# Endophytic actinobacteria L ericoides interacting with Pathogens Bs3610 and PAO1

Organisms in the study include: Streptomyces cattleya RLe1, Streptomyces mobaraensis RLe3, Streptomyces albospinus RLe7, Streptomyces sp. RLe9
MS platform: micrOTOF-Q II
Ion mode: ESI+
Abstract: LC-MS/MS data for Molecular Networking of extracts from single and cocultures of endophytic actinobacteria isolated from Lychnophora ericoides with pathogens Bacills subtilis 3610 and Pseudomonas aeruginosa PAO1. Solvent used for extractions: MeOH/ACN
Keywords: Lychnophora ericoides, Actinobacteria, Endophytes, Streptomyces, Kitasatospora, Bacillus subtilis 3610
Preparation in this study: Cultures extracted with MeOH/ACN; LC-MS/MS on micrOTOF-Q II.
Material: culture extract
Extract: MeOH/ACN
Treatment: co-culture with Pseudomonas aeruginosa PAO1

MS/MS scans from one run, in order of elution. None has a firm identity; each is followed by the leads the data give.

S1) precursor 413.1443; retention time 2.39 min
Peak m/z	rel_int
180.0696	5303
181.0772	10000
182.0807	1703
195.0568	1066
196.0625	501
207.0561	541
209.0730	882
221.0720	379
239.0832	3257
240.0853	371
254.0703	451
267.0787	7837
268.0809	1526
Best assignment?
No confident match or formula.

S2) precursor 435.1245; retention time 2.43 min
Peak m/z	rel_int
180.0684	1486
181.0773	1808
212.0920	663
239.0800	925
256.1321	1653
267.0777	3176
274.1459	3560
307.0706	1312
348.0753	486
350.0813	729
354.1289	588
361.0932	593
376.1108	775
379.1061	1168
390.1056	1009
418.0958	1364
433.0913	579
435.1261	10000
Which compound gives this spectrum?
Ranked ion formulas (unconfirmed): C20H23N2O7S+, score 0.43. Neutral losses: NH3 to 418.0958, CH3NO to 390.1056.

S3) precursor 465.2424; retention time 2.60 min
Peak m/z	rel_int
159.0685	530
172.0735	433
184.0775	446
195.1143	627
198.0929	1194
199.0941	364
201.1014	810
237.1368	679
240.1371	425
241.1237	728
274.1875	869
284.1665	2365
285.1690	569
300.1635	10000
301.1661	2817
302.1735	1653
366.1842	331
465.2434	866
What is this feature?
Not annotated.
